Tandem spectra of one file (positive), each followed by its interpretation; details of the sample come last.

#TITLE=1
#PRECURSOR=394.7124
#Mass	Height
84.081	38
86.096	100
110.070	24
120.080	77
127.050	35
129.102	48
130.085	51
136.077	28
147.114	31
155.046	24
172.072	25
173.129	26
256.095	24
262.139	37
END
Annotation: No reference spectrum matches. Formula: undetermined. Small ions: 129.102 C6H13N2O+, 120.080 C8H10N+, 86.096 C5H12N+, 84.081 C5H10N+. Commonly read as 120.080 (phenylalanine immonium), 86.096 (leucine or isoleucine immonium), 84.081 (lysine or pipecolate immonium), though other structures fit. Retention 3.5 min.

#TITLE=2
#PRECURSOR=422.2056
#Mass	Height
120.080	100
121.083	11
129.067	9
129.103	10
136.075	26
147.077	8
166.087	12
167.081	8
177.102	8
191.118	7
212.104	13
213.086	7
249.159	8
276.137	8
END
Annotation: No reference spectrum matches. Ranked ion formulas (unconfirmed): C22H29N3NaO4+ 0.09. Small ions: 166.087 C9H12NO2+, 129.103 C6H13N2O+, 120.080 C8H10N+. Commonly read as 120.080 (phenylalanine immonium), though other structures fit. Retention 3.3 min.

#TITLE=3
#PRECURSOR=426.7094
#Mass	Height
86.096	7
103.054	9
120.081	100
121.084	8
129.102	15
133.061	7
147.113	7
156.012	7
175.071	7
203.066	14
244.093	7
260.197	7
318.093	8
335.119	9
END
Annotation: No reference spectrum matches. Formula: undetermined. Small ions: 120.081 C8H10N+, 103.054 C8H7+, 86.096 C5H12N+. Commonly read as 120.081 (phenylalanine immonium), though other structures fit. Retention 3.4 min.

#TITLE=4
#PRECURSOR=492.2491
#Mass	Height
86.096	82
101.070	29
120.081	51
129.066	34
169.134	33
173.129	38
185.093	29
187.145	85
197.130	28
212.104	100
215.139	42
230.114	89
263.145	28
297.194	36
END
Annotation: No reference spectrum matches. Formula: undetermined. Small ions: 169.134 C9H17N2O+, 120.081 C8H10N+, 101.070 C4H9N2O+, 86.096 C5H12N+. Commonly read as 120.081 (phenylalanine immonium), 86.096 (leucine or isoleucine immonium), though other structures fit. Retention 3.7 min.

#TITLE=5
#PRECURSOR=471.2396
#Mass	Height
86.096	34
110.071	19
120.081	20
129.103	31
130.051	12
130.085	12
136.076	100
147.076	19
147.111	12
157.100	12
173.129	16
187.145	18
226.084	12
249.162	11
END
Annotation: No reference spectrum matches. Formula: undetermined. Small ions: 136.076 C8H10NO+, 129.103 C6H13N2O+, 120.081 C8H10N+, 86.096 C5H12N+. Commonly read as 136.076 (tyrosine immonium), 120.081 (phenylalanine immonium), 86.096 (leucine or isoleucine immonium), though other structures fit. Retention 3.6 min.

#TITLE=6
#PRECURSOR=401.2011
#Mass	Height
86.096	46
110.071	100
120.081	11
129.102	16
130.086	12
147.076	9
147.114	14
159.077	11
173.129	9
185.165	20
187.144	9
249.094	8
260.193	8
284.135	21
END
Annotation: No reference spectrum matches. Formula: undetermined. Small ions: 147.076 C5H11N2O3+, 130.086 C6H12NO2+, 129.102 C6H13N2O+, 120.081 C8H10N+, 110.071 C5H8N3+, 86.096 C5H12N+. Commonly read as 110.071 (histidine immonium), 86.096 (leucine or isoleucine immonium), though other structures fit. Retention 3.5 min.

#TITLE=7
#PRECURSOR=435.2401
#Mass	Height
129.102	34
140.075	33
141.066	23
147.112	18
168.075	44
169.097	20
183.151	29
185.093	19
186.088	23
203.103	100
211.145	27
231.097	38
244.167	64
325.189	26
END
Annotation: Likely magnesium adduct ion: MgC15H38N3O8Na+. Estimated probability 0.59. Retention 3.3 min.

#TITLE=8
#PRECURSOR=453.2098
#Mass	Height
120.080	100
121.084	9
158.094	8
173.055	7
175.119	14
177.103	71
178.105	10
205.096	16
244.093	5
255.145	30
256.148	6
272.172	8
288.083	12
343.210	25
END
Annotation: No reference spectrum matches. Formula: undetermined. Small ions: 173.055 C6H9N2O4+, 120.080 C8H10N+. Commonly read as 120.080 (phenylalanine immonium), though other structures fit. Retention 3.3 min.

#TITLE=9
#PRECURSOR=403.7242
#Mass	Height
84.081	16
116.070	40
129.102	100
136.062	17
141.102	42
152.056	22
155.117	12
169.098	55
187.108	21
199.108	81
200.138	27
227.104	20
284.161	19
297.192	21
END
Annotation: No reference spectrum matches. Formula: undetermined. Small ions: 129.102 C6H13N2O+, 116.070 C5H10NO2+, 84.081 C5H10N+. Commonly read as 84.081 (lysine or pipecolate immonium), though other structures fit. Retention 3.1 min.

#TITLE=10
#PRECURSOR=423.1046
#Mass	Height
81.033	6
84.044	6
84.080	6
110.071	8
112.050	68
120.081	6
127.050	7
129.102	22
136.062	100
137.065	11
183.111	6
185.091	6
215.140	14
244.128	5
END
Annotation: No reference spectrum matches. Formula: undetermined. Small ions: 129.102 C6H13N2O+, 127.050 C5H7N2O2+, 120.081 C8H10N+, 110.071 C5H8N3+, 84.080 C5H10N+, 84.044 C4H6NO+. Retention 3.1 min.

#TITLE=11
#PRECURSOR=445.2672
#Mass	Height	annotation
86.096	100	C5H12N+
120.081	41	C8H10N+
129.102	23	C6H13N2O+
136.077	17
157.134	40	C8H17N2O+
182.082	24	C9H12NO3+
185.127	20
185.164	28	C10H21N2O+
186.124	20	C8H16N3O2+
199.185	17
201.124	19	C9H17N2O3+
215.139	21	C10H19N2O3+
229.155	49	C11H21N2O3+
261.147	22
END
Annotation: Ion C20H37N4O7+, likely [M+H]+ of C20H36N4O7; structure open. This scan alone may not settle the call. Estimated probability 0.86. Retention 3.8 min.

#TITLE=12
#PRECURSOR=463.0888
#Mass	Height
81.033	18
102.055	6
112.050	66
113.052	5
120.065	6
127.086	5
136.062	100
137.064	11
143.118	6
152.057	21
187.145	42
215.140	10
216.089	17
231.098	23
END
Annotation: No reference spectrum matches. Formula: undetermined. Small ions: 143.118 C7H15N2O+, 120.065 C4H10NO3+, 102.055 C4H8NO2+. Retention 2.9 min.

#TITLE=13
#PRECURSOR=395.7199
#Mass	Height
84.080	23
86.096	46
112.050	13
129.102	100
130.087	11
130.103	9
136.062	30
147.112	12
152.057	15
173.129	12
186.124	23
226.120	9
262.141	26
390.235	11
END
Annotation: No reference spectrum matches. Formula: undetermined. Small ions: 147.112 C6H15N2O2+, 130.087 C6H12NO2+, 112.050 C4H6N3O+, 86.096 C5H12N+, 84.080 C5H10N+. Commonly read as 86.096 (leucine or isoleucine immonium), 84.080 (lysine or pipecolate immonium), though other structures fit. Retention 3.0 min.

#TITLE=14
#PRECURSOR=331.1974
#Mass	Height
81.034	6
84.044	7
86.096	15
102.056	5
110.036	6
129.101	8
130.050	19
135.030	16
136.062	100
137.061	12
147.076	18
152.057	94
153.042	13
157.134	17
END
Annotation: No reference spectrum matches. Formula: undetermined. Small ions: 157.134 C8H17N2O+, 147.076 C5H11N2O3+, 130.050 C5H8NO3+, 86.096 C5H12N+, 84.044 C4H6NO+, 81.034 C5H5O+. Commonly read as 86.096 (leucine or isoleucine immonium), though other structures fit. Retention 1.2 min.

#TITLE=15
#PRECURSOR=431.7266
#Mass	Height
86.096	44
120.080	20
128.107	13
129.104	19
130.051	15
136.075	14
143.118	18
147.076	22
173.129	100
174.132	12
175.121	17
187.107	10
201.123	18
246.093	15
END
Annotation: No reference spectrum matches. Formula: undetermined. Small ions: 147.076 C5H11N2O3+, 143.118 C7H15N2O+, 130.051 C5H8NO3+, 128.107 C7H14NO+, 120.080 C8H10N+, 86.096 C5H12N+. Commonly read as 120.080 (phenylalanine immonium), 86.096 (leucine or isoleucine immonium), though other structures fit. Retention 3.6 min.

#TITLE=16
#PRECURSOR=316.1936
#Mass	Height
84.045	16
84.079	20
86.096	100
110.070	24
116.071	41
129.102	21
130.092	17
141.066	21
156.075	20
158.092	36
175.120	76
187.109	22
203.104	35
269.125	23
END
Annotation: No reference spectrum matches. Formula: undetermined. Small ions: 116.071 C5H10NO2+, 86.096 C5H12N+, 84.045 C4H6NO+. Commonly read as 86.096 (leucine or isoleucine immonium), 84.045 (glutamate or glutamine fragment), though other structures fit. Retention 3.2 min.

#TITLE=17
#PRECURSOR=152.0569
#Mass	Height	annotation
81.070	3
93.007	4
93.057	3
102.952	4
104.967	4
107.034	8	C4H3N4+ (loss of CH3NO)
110.034	26	C4H4N3O+ (loss of CH2N2)
119.991	3
122.924	5
128.046	7
134.046	6	C5H4N5+ (loss of H2O)
135.030	100	C5H3N4O+ (loss of NH3)
136.032	8
152.057	20	C5H6N5O+ precursor
END
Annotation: Ion formula C5H6N5O+; adduct and structure open. Class: Imidazopyrimidines. This scan alone may not settle the call. Estimated probability 0.98. Retention 1.1 min.

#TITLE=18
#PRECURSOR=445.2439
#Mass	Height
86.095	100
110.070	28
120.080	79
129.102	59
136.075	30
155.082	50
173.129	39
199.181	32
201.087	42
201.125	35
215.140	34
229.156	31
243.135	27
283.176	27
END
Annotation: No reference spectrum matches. Formula: undetermined. Small ions: 129.102 C6H13N2O+, 120.080 C8H10N+, 110.070 C5H8N3+, 86.095 C5H12N+. Commonly read as 120.080 (phenylalanine immonium), 110.070 (histidine immonium), 86.095 (leucine or isoleucine immonium), though other structures fit. Retention 3.6 min.

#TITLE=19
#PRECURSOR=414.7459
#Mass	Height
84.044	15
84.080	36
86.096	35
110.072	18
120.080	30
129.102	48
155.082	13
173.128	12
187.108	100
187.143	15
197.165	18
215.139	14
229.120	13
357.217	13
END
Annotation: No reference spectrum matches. Formula: undetermined. Small ions: 120.080 C8H10N+, 86.096 C5H12N+, 84.044 C4H6NO+. Commonly read as 120.080 (phenylalanine immonium), 86.096 (leucine or isoleucine immonium), 84.044 (glutamate or glutamine fragment), though other structures fit. Retention 3.8 min.

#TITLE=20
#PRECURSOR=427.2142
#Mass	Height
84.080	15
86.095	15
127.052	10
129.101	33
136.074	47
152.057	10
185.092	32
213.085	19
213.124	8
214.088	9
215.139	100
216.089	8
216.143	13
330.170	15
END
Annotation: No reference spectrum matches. Formula: undetermined. Small ions: 86.095 C5H12N+, 84.080 C5H10N+. Retention 3.2 min.

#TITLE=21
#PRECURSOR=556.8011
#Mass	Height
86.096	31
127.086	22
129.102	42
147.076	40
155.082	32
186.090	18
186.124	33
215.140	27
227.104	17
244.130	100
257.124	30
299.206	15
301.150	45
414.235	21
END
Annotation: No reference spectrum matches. Formula: undetermined. Small ions: 147.076 C5H11N2O3+, 86.096 C5H12N+. Commonly read as 86.096 (leucine or isoleucine immonium), though other structures fit. Retention 3.8 min.

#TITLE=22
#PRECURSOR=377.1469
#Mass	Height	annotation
86.096	5	C5H12N+
120.080	21	C8H10N+
129.102	7	C6H13N2O+
159.092	5	C10H11N2+
172.087	27	C10H10N3+
186.124	4	C8H16N3O2+
198.066	6	C11H8N3O+
200.082	4	C11H10N3O+
216.077	11	C11H10N3O2+
217.094	4
243.088	100
244.090	18
359.136	7	C17H19N4O5+ (loss of H2O)
377.147	32	C17H21N4O6+ precursor
END
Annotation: [M+H]+ of C17H20N4O6, probably Riboflavin, Cc1cc2nc3c(=O)[nH]c(=O)nc-3n(CC(O)C(O)C(O)CO)c2cc1C. Class: Pteridines and derivatives. Estimated probability 0.90. Retention 3.8 min.
Structure candidates for C17H20N4O6 [M+H]+, most likely first: Riboflavin, Cc1cc2nc3c(=O)[nH]c(=O)nc-3n(CC(O)C(O)C(O)CO)c2cc1C 90% | other 10%

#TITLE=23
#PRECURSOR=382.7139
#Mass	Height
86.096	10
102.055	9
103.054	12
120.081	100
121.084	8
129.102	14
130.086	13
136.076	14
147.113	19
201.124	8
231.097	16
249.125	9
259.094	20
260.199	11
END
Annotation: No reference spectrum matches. Formula: undetermined. Small ions: 120.081 C8H10N+, 103.054 C8H7+, 102.055 C4H8NO2+, 86.096 C5H12N+. Commonly read as 120.081 (phenylalanine immonium), though other structures fit. Retention 3.7 min.

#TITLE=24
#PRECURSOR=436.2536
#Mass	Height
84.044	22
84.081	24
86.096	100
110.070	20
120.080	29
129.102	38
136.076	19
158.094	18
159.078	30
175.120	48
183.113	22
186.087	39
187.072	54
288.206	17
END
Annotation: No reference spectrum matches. Formula: undetermined. Small ions: 136.076 C8H10NO+, 129.102 C6H13N2O+, 120.080 C8H10N+, 110.070 C5H8N3+, 86.096 C5H12N+, 84.081 C5H10N+, 84.044 C4H6NO+. Commonly read as 136.076 (tyrosine immonium), 120.080 (phenylalanine immonium), 110.070 (histidine immonium), though other structures fit. Retention 3.5 min.

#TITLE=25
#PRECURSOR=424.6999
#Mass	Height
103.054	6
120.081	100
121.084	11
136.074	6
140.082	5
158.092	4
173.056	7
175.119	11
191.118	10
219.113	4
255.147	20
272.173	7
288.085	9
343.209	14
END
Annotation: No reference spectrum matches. Formula: undetermined. Small ions: 120.081 C8H10N+, 103.054 C8H7+. Commonly read as 120.081 (phenylalanine immonium), though other structures fit. Retention 3.2 min.

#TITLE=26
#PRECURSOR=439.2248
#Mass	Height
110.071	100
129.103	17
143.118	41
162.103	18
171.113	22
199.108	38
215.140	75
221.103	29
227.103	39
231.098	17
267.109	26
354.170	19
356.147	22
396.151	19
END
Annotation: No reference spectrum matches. Formula: undetermined. Small ions: 143.118 C7H15N2O+, 129.103 C6H13N2O+, 110.071 C5H8N3+. Commonly read as 110.071 (histidine immonium), though other structures fit. Retention 3.3 min.

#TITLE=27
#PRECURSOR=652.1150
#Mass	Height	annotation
81.032	11	C3H3N3+•
135.035	4
152.057	100	C5H6N5O+
153.060	7
161.059	11
END
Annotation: [M+H]+ of C20H27N7O14P2; a weak lead is Cc1cn(C2CC(O)C(COP(=O)(O)OC3CC(n4cnc5c(=O)[nH]c(N)nc54)OC3COP(=O)(O)O)O2)c(=O)[nH]c1=O or something close to it. Class: Pyrimidine nucleotides. Estimated probability 0.52. Retention 1.7 min.
Structure candidates for C20H27N7O14P2 [M+H]+, most likely first: Cc1cn(C2CC(O)C(COP(=O)(O)OC3CC(n4cnc5c(=O)[nH]c(N)nc54)OC3COP(=O)(O)O)O2)c(=O)[nH]c1=O 42% | Cc1cn(C2CC(OP(=O)(O)OCC3OC(n4cnc5c(=O)[nH]c(N)nc54)CC3O)C(COP(=O)(O)O)O2)c(=O)[nH]c1=O 18% | Cc1cn(C2CC(OP(=O)(O)O)C(COP(=O)(O)O)(CC3OC(n4cnc5c(=O)[nH]c(N)nc54)CC3O)O2)c(=O)[nH]c1=O 3% | other 37%

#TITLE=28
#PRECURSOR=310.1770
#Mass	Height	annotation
84.044	9	C4H6NO+
84.079	6
98.060	20	C5H8NO+
102.054	4	C4H8NO2+
116.070	29	C5H10NO2+
126.055	15	C6H8NO2+
129.101	4
130.085	4
136.075	5	C8H10NO+
137.045	12
167.118	6	C9H15N2O+
195.112	8	C10H15N2O2+
213.124	100	C10H17N2O3+ (loss of C5H7NO)
214.128	10
END
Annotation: [M+H]+ of C15H23N3O4; a weak lead is Pro-Pro-Pro, O=C(O)C1CCCN1C(=O)C1CCCN1C(=O)C1CCCN1 or something close to it. This scan alone may not settle the call. Estimated probability 0.67. Retention 1.3 min.
Structure candidates for C15H23N3O4 [M+H]+, most likely first: Pro-Pro-Pro, O=C(O)C1CCCN1C(=O)C1CCCN1C(=O)C1CCCN1 67% | other 33%

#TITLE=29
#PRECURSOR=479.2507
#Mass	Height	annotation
86.095	57	C5H12N+
102.054	13	C4H8NO2+
120.080	100	C8H10N+
121.083	19
129.103	17
136.076	21	C8H10NO+
143.117	11	C7H15N2O+
155.080	14	C7H11N2O2+
173.128	11	C8H17N2O2+
201.087	61	C8H13N2O4+
233.166	39	C14H21N2O+
249.125	27	C16H15N3+•
261.160	21	C15H21N2O2+
277.118	12	C14H17N2O4+
END
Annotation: [M+H]+ of C23H34N4O7; a weak lead is Glu-Leu-Phe-Ala, CC(C)CC(NC(=O)C(N)CCC(=O)O)C(=O)NC(Cc1ccccc1)C(=O)NC(C)C(=O)O or something close to it. Estimated probability 0.51. Retention 3.8 min.

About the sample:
Source: Kyphosus vaigiensis
Mass spectrometer: maXis
Preparation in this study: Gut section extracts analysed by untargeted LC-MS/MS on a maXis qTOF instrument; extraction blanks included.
Run details: material: pyloric caeca; setting: wild-caught; treatment: wild diet
Study: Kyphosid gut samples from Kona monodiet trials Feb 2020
